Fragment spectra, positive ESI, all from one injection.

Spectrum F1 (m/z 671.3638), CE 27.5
459.274 ... 100 "C27H39O6+"
477.285 ... 85 "C27H41O7+"
165.091 ... 43 "C10H13O2+"
385.238 ... 37 "C24H33O4+"
81.071 ... 30 "C6H9+"
79.055 ... 28 "C6H7+"
67.055 ... 26 "C5H7+"
367.227 ... 23 "C24H31O3+"
55.055 ... 22 "C4H7+"
97.102 ... 21 "C7H13+"
125.096 ... 19 "C8H13O+"
95.050 ... 19 "C6H7O+"
107.050 ... 19 "C7H7O+"
93.071 ... 19 "C7H9+"
81.034 ... 18 "C5H5O+"
91.055 ... 17 "C7H7+"
107.086 ... 15 "C8H11+"
121.065 ... 15 "C8H9O+"
105.070 ... 15 "C8H9+"
83.086 ... 13 "C6H11+"
131.086 ... 12 "C10H11+"
95.086 ... 11 "C7H11+"
119.086 ... 11 "C9H11+"
109.102 ... 11 "C8H13+"
267.160 ... 10 "C15H23O4+"
109.065 ... 9 "C7H9O+"
403.249 ... 9 "C24H35O5+"
189.112 ... 9 "C9H17O4+"
491.299 ... 9
121.102 ... 8 "C9H13+"
145.065 ... 8 "C10H9O+"
147.080 ... 8 "C10H11O+"
441.264 ... 8
69.071 ... 8 "C5H9+"
117.070 ... 8 "C9H9+"
135.081 ... 8 "C9H11O+"
ID: Likely formula C34H54O13 ([M+H]+, ion C34H55O13+).

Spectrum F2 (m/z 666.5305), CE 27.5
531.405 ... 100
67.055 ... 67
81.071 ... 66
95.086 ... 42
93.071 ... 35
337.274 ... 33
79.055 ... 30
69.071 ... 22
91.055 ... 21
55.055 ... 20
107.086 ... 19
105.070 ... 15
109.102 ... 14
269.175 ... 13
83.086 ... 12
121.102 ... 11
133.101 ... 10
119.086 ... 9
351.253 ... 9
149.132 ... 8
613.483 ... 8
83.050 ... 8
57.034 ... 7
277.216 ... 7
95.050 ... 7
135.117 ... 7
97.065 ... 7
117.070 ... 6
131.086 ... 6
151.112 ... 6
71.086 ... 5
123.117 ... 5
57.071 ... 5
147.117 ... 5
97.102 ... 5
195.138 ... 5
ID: Fragments with one fitting formula: 151.112 C10H15O+, 149.132 C11H17+, 135.117 C10H15+, 133.101 C10H13+, 131.086 C10H11+, 123.117 C9H15+, 121.102 C9H13+, 119.086 C9H11+, 117.070 C9H9+, 109.102 C8H13+, 107.086 C8H11+, 105.070 C8H9+, 97.065 C6H9O+, 95.086 C7H11+, 95.050 C6H7O+, 93.071 C7H9+, 91.055 C7H7+, 83.086 C6H11+, 83.050 C5H7O+, 81.071 C6H9+, 79.055 C6H7+. Formula: undetermined. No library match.

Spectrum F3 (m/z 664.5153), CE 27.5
81.071 ... 100 "C6H9+"
67.055 ... 96 "C5H7+"
529.389 ... 80
93.071 ... 77 "C7H9+"
95.086 ... 73 "C7H11+"
79.055 ... 60 "C6H7+"
91.055 ... 52 "C7H7+"
107.086 ... 42 "C8H11+"
55.055 ... 42 "C4H7+"
69.071 ... 41 "C5H9+"
335.258 ... 41 "C21H35O3+"
105.070 ... 37 "C8H9+"
337.274 ... 32 "C21H37O3+"
121.101 ... 31 "C9H13+"
119.086 ... 28 "C9H11+"
109.102 ... 25 "C8H13+"
269.175 ... 24 "C15H25O4+"
227.128 ... 22 "C12H19O4+"
611.467 ... 22
83.086 ... 21 "C6H11+"
131.086 ... 20 "C10H11+"
135.117 ... 18 "C10H15+"
149.133 ... 18 "C11H17+"
133.101 ... 17 "C10H13+"
349.237 ... 17 "C21H33O4+"
117.070 ... 16 "C9H9+"
57.071 ... 16 "C4H9+"
95.050 ... 12 "C6H7O+"
145.101 ... 12 "C11H13+"
159.117 ... 11 "C12H15+"
277.216 ... 11 "C18H29O2+"
97.102 ... 11 "C7H13+"
275.201 ... 11 "C18H27O2+"
83.050 ... 10 "C5H7O+"
125.096 ... 10 "C8H13O+"
147.117 ... 10 "C11H15+"
ID: Best ion formula, uncertain: C39H70NO7+.

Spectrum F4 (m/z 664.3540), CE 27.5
467.264 ... 100 "C25H39O8+"
119.086 ... 77 "C9H11+"
81.034 ... 76 "C5H5O+"
91.055 ... 61 "C7H7+"
449.254 ... 52
257.139 ... 48 "C13H21O5+"
431.243 ... 39
137.096 ... 38 "C9H13O+"
211.133 ... 35 "C12H19O3+"
285.170 ... 35 "C15H25O5+"
85.029 ... 31 "C4H5O2+"
193.122 ... 31 "C12H17O2+"
165.091 ... 30 "C10H13O2+"
93.070 ... 30 "C7H9+"
67.055 ... 27 "C5H7+"
267.159 ... 27 "C15H23O4+"
79.055 ... 26 "C6H7+"
239.128 ... 26 "C13H19O4+"
81.071 ... 22 "C6H9+"
95.086 ... 21 "C7H11+"
95.050 ... 19 "C6H7O+"
105.070 ... 18 "C8H9+"
83.086 ... 16 "C6H11+"
109.102 ... 14 "C8H13+"
57.034 ... 12 "C3H5O+"
83.050 ... 12 "C5H7O+"
175.112 ... 12 "C12H15O+"
157.101 ... 12 "C12H13+"
55.055 ... 12 "C4H7+"
147.117 ... 11 "C11H15+"
183.102 ... 10 "C10H15O3+"
147.081 ... 9 "C10H11O+"
121.102 ... 9 "C9H13+"
129.070 ... 8 "C10H9+"
131.086 ... 8 "C10H11+"
133.101 ... 8 "C10H13+"
ID: Tentatively the lipid MGDG 22:4;O4 (C31H50O14, [M+NH4]+).

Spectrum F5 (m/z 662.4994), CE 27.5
81.071 ... 100 "C6H9+"
67.055 ... 92 "C5H7+"
93.071 ... 91 "C7H9+"
79.055 ... 76 "C6H7+"
335.258 ... 75 "C21H35O3+"
529.389 ... 71 "C33H53O5+"
95.086 ... 63 "C7H11+"
91.055 ... 60 "C7H7+"
107.086 ... 51 "C8H11+"
105.070 ... 41 "C8H9+"
121.102 ... 35 "C9H13+"
69.071 ... 35 "C5H9+"
55.055 ... 34 "C4H7+"
119.086 ... 33 "C9H11+"
131.086 ... 32 "C10H11+"
87.045 ... 29 "C4H7O2+"
133.101 ... 28 "C10H13+"
135.117 ... 25 "C10H15+"
145.101 ... 24 "C11H13+"
117.070 ... 23 "C9H9+"
275.201 ... 22 "C18H27O2+"
109.102 ... 21 "C8H13+"
159.117 ... 19 "C12H15+"
609.451 ... 18
515.372 ... 17
83.086 ... 17 "C6H11+"
349.239 ... 17 "C21H33O4+"
57.034 ... 16 "C3H5O+"
627.464 ... 16 "C39H63O6+"
269.175 ... 16 "C15H25O4+"
149.133 ... 15 "C11H17+"
147.117 ... 14 "C11H15+"
95.050 ... 12 "C6H7O+"
83.050 ... 11 "C5H7O+"
143.086 ... 10 "C11H11+"
173.133 ... 9 "C13H17+"
ID: Best ion formula, uncertain: C39H68NO7+.

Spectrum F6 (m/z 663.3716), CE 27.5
663.371 ... 100 "C34H56NaO11+ precursor"
67.055 ... 7 "C5H7+"
491.260 ... 7
85.029 ... 5 "C4H5O2+"
93.070 ... 5 "C7H9+"
79.055 ... 5 "C6H7+"
61.029 ... 4 "C2H5O2+"
109.102 ... 4 "C8H13+"
81.071 ... 4 "C6H9+"
97.029 ... 4 "C5H5O2+"
413.179 ... 4 "C18H30NaO9+"
73.029 ... 3 "C3H5O2+"
91.040 ... 3 "C3H7O3+"
91.055 ... 3 "C7H7+"
95.086 ... 3 "C7H11+"
121.102 ... 3 "C9H13+"
69.034 ... 2 "C4H5O+"
81.034 ... 2 "C5H5O+"
55.055 ... 2 "C4H7+"
119.086 ... 2 "C9H11+"
107.086 ... 2 "C8H11+"
105.070 ... 2 "C8H9+"
101.024 ... 2 "C4H5O3+"
57.034 ... 1 "C3H5O+"
127.039 ... 1 "C6H7O3+"
131.086 ... 1 "C10H11+"
243.085 ... 1 "C9H16NaO6+"
83.086 ... 1 "C6H11+"
133.101 ... 1 "C10H13+"
135.117 ... 1 "C10H15+"
99.045 ... 1 "C5H7O2+"
69.071 ... 1 "C5H9+"
145.101 ... 1 "C11H13+"
53.039 ... 1 "C4H5+"
109.029 ... 1 "C6H5O2+"
117.070 ... 1 "C9H9+"
ID: Best ion formula, uncertain: C34H56NaO11+.

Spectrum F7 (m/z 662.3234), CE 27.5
285.170 ... 100 "C15H25O5+"
81.034 ... 75 "C5H5O+"
193.123 ... 62 "C12H17O2+"
267.159 ... 35 "C15H23O4+"
95.050 ... 23 "C6H7O+"
83.086 ... 20 "C6H11+"
309.170 ... 16 "C17H25O5+"
175.112 ... 14 "C12H15O+"
85.029 ... 10 "C4H5O2+"
111.081 ... 10 "C7H11O+"
91.055 ... 10 "C7H7+"
157.101 ... 10 "C12H13+"
119.086 ... 8 "C9H11+"
91.040 ... 8 "C3H7O3+"
429.213 ... 8
129.070 ... 8 "C10H9+"
97.029 ... 7 "C5H5O2+"
163.061 ... 7 "C6H11O5+"
67.055 ... 7 "C5H7+"
61.029 ... 7 "C2H5O2+"
81.071 ... 7 "C6H9+"
79.055 ... 7 "C6H7+"
105.070 ... 6 "C8H9+"
147.117 ... 6 "C11H15+"
131.086 ... 6 "C10H11+"
211.133 ... 6 "C12H19O3+"
363.181 ... 6 "C20H27O6+"
107.050 ... 5 "C7H7O+"
93.071 ... 5 "C7H9+"
121.101 ... 5 "C9H13+"
70.066 ... 4
133.101 ... 4 "C10H13+"
145.050 ... 4 "C6H9O4+"
149.097 ... 4 "C10H13O+"
57.034 ... 4
83.050 ... 4
ID: Likely formula C27H48O17 ([M+NH4]+, ion C27H52NO17+).

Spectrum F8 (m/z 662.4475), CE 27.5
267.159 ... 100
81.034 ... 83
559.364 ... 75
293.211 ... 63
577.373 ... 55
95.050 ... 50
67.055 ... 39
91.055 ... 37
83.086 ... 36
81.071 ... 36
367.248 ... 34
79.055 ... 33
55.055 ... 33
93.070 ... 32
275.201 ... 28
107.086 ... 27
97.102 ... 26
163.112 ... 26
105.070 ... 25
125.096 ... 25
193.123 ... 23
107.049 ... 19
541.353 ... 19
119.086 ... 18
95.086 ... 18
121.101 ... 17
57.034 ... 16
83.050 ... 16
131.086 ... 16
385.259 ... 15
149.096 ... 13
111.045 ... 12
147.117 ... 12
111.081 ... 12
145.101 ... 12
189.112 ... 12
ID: Candidate ion formulas, none certain: C34H64NO11+, score 0.73. Top candidate: [M+NH4]+ of C34H60O11. If C34H64NO11+: assigned ions: 559.364 C33H51O7+, 385.259 C21H37O6+, 367.248 C21H35O5+, 293.211 C18H29O3+, 275.201 C18H27O2+, 267.159 C15H23O4+, 193.123 C12H17O2+, 189.112 C9H17O4+, 163.112 C11H15O+, 149.096 C10H13O+, 147.117 C11H15+, 145.101 C11H13+, 131.086 C10H11+, 125.096 C8H13O+, 121.101 C9H13+, 119.086 C9H11+, 111.081 C7H11O+, 111.045 C6H7O2+, 107.086 C8H11+, 107.049 C7H7O+, 105.070 C8H9+, 97.102 C7H13+, 95.086 C7H11+, 95.050 C6H7O+, 93.070 C7H9+, 91.055 C7H7+, 83.086 C6H11+, 83.050 C5H7O+, 81.071 C6H9+, 81.034 C5H5O+, 79.055 C6H7+, 67.055 C5H7+, 57.034 C3H5O+, 55.055 C4H7+. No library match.

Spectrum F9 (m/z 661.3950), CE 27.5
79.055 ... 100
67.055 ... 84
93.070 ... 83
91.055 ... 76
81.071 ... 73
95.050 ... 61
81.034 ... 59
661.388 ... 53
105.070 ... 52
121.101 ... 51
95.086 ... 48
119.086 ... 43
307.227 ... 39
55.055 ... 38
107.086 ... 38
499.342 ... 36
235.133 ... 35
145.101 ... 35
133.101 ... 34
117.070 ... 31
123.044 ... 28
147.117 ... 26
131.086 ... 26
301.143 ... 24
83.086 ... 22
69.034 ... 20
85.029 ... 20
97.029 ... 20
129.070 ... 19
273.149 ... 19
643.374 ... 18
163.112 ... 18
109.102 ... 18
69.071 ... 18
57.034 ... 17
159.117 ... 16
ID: Fragments with one fitting formula: 163.112 C11H15O+, 159.117 C12H15+, 147.117 C11H15+, 145.101 C11H13+, 133.101 C10H13+, 131.086 C10H11+, 129.070 C10H9+, 123.044 C7H7O2+, 121.101 C9H13+, 119.086 C9H11+, 117.070 C9H9+, 109.102 C8H13+, 107.086 C8H11+, 105.070 C8H9+, 97.029 C5H5O2+, 95.086 C7H11+, 95.050 C6H7O+, 93.070 C7H9+, 91.055 C7H7+, 85.029 C4H5O2+, 83.086 C6H11+, 81.071 C6H9+, 81.034 C5H5O+, 79.055 C6H7+. Formula: undetermined. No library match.

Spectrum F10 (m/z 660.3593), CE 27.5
319.227 ... 100 "C20H31O3+"
301.216 ... 85 "C20H29O2+"
289.216 ... 58 "C19H29O2+"
85.029 ... 43 "C4H5O2+"
95.086 ... 36 "C7H11+"
81.071 ... 33 "C6H9+"
123.117 ... 32 "C9H15+"
109.102 ... 28 "C8H13+"
205.122 ... 22 "C13H17O2+"
107.086 ... 21 "C8H11+"
93.071 ... 19 "C7H9+"
135.117 ... 17 "C10H15+"
219.138 ... 15 "C14H19O2+"
67.055 ... 14 "C5H7+"
153.091 ... 14 "C9H13O2+"
97.029 ... 13 "C5H5O2+"
191.107 ... 13 "C12H15O2+"
145.050 ... 13 "C6H9O4+"
79.055 ... 12 "C6H7+"
121.101 ... 12 "C9H13+"
153.128 ... 12 "C10H17O+"
127.039 ... 11 "C6H7O3+"
149.133 ... 11 "C11H17+"
179.107 ... 9 "C11H15O2+"
139.076 ... 8 "C8H11O2+"
105.070 ... 8 "C8H9+"
69.034 ... 8 "C4H5O+"
91.055 ... 8 "C7H7+"
133.101 ... 7 "C10H13+"
119.086 ... 7 "C9H11+"
69.071 ... 6 "C5H9+"
145.101 ... 6 "C11H13+"
261.185 ... 6 "C17H25O2+"
81.034 ... 6 "C5H5O+"
233.154 ... 6 "C15H21O2+"
109.029 ... 5 "C6H5O2+"
ID: Likely formula C32H50O13 ([M+NH4]+, ion C32H54NO13+). Class: Prenol lipids.
Possible structures for C32H50O13 [M+NH4]+ (probability): C=C1CCC2C(C)(COC3OC(CO)C(OC4OC(CO)C(O)C(O)C4O)C(O)C3O)CCCC2(C)C1CCC1=CC(=O)OC1: 8% | Steviolbioside, C=C1CC23CCC4C(C)(C(=O)O)CCCC4(C)C2CCC1(OC1OC(CO)C(O)C(O)C1OC1OC(CO)C(O)C(O)C1O)C3: 6% | not listed: 86%

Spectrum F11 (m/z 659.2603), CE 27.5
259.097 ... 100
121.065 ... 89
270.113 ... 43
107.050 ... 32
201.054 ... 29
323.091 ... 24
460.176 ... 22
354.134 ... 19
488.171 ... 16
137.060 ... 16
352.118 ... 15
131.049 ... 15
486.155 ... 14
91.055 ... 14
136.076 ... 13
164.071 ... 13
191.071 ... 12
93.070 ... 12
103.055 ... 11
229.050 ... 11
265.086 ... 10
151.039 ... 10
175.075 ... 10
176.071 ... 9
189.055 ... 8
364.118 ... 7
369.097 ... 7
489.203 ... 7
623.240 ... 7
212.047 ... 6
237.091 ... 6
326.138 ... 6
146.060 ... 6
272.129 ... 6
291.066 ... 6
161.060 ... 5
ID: Fragments with one fitting formula: 136.076 C8H10NO+, 121.065 C8H9O+, 107.050 C7H7O+, 103.055 C8H7+, 93.070 C7H9+, 91.055 C7H7+. Candidate ion formulas, none certain: C36H39N2O10+, score 0.23. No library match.

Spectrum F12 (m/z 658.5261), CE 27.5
311.258 ... 100 "C19H35O3+"
505.389 ... 69
67.055 ... 65 "C5H7+"
69.071 ... 53 "C5H9+"
83.086 ... 48 "C6H11+"
55.055 ... 45 "C4H7+"
465.358 ... 44
81.071 ... 44 "C6H9+"
229.144 ... 40 "C12H21O4+"
97.102 ... 37 "C7H13+"
109.102 ... 35 "C8H13+"
93.071 ... 32 "C7H9+"
587.469 ... 26 "C37H63O5+"
269.175 ... 24 "C15H25O4+"
71.086 ... 23 "C5H11+"
57.071 ... 22 "C4H9+"
227.128 ... 22 "C12H19O4+"
605.479 ... 20 "C37H65O6+"
351.253 ... 20 "C21H35O4+"
95.086 ... 19 "C7H11+"
107.086 ... 19 "C8H11+"
79.055 ... 18 "C6H7+"
91.055 ... 16 "C7H7+"
57.034 ... 15 "C3H5O+"
136.062 ... 13
121.101 ... 11 "C9H13+"
89.060 ... 11
277.216 ... 10
125.097 ... 9 "C8H13O+"
119.086 ... 9 "C9H11+"
105.070 ... 8 "C8H9+"
149.133 ... 8 "C11H17+"
409.330 ... 8
173.117 ... 8 "C9H17O3+"
369.263 ... 8 "C21H37O5+"
111.117 ... 8 "C8H15+"
ID: Likely formula C37H68O8 ([M+NH4]+, ion C37H72NO8+).
Possible structures for C37H68O8 [M+NH4]+ (probability): 6,12,26,32-tetrahydroxyheptatriacontane-8,14,24,30-tetrone, CCCCCC(O)CC(=O)CCCC(O)CC(=O)CCCCCCCCCC(=O)CC(O)CCCC(=O)CC(O)CCCCC: 5% | 6,14,24,32-tetrahydroxyheptatriacontane-8,16,22,30-tetrone, CCCCCC(O)CC(=O)CCCCCC(O)CC(=O)CCCCCC(=O)CC(O)CCCCCC(=O)CC(O)CCCCC: 5% | not listed: 90%

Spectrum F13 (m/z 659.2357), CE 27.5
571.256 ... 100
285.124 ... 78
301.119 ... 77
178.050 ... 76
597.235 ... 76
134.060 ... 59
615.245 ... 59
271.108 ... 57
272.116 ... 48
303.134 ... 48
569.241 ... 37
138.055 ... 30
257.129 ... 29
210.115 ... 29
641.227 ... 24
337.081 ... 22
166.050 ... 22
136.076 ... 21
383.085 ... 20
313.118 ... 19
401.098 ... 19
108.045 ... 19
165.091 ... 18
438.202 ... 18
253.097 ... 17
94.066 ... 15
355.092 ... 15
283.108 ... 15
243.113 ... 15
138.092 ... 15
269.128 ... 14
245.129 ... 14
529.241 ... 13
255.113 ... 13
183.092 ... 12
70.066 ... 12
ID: Precursor loses H2O to 641.227. Fragments with one fitting formula: 138.092 C8H12NO+, 138.055 C7H8NO2+, 136.076 C8H10NO+, 108.045 C6H6NO+, 94.066 C6H8N+, 70.066 C4H8N+. Candidate ion formulas, none certain: C34H35N4O10+, score 0.13. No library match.

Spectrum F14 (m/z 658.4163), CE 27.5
81.071 ... 100 "C6H9+"
201.112 ... 52 "C10H17O4+"
335.258 ... 39 "C21H35O3+"
79.055 ... 18 "C6H7+"
67.055 ... 18 "C5H7+"
461.326 ... 16 "C28H45O5+"
95.086 ... 12 "C7H11+"
93.071 ... 12 "C7H9+"
261.221 ... 11 "C18H29O+"
127.076 ... 10 "C7H11O2+"
107.086 ... 8 "C8H11+"
57.034 ... 8 "C3H5O+"
91.055 ... 6 "C7H7+"
109.102 ... 6 "C8H13+"
55.055 ... 5 "C4H7+"
121.102 ... 5 "C9H13+"
99.081 ... 5 "C6H11O+"
69.071 ... 5 "C5H9+"
135.117 ... 4 "C10H15+"
119.086 ... 4 "C9H11+"
105.070 ... 4
149.133 ... 3
243.211 ... 3
131.086 ... 3
145.101 ... 3
145.086 ... 3
199.097 ... 3
85.029 ... 3
61.029 ... 3
133.102 ... 3
147.117 ... 2
159.117 ... 2
479.337 ... 2
123.117 ... 2
53.040 ... 2
ID: Likely formula C34H56O11 ([M+NH4]+, ion C34H60NO11+).

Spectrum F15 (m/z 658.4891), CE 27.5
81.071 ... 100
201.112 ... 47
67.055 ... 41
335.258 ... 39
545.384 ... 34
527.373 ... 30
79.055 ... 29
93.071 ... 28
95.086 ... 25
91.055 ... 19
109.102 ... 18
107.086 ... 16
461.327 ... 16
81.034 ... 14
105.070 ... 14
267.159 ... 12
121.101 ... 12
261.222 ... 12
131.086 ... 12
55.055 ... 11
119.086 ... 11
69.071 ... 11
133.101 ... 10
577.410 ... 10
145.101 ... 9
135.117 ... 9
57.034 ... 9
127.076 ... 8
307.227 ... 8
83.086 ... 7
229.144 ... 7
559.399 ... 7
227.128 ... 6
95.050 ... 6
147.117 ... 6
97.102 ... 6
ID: Fragments with one fitting formula: 147.117 C11H15+, 145.101 C11H13+, 135.117 C10H15+, 133.101 C10H13+, 131.086 C10H11+, 127.076 C7H11O2+, 121.101 C9H13+, 119.086 C9H11+, 109.102 C8H13+, 107.086 C8H11+, 105.070 C8H9+, 97.102 C7H13+, 95.086 C7H11+, 95.050 C6H7O+, 93.071 C7H9+, 91.055 C7H7+, 83.086 C6H11+, 81.071 C6H9+, 81.034 C5H5O+, 79.055 C6H7+. Formula: undetermined. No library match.

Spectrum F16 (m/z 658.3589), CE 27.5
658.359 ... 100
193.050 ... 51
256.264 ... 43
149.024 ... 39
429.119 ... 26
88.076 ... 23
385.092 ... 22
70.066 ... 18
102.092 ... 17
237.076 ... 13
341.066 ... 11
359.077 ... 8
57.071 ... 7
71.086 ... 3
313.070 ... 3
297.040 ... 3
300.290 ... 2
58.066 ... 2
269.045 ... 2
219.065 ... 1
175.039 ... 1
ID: Candidate ion formulas, none certain: C36H52NO10+, score 0.87. If C36H52NO10+: assigned ions: 429.119 C22H21O9+, 385.092 C20H17O8+, 359.077 C18H15O8+, 341.066 C18H13O7+, 300.290 C18H38NO2+, 297.040 C16H9O6+, 256.264 C16H34NO+, 237.076 C12H13O5+, 193.050 C10H9O4+, 149.024 C8H5O3+, 102.092 C5H12NO+, 88.076 C4H10NO+, 71.086 C5H11+, 70.066 C4H8N+, 58.066 C3H8N+, 57.071 C4H9+. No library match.

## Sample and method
Organism listed for the study: Solanum nigrum
Mass spectrometer: Q Exactive
Project: Reference metabolome of Solanum nigrum, several tissues, redundant spectra removed
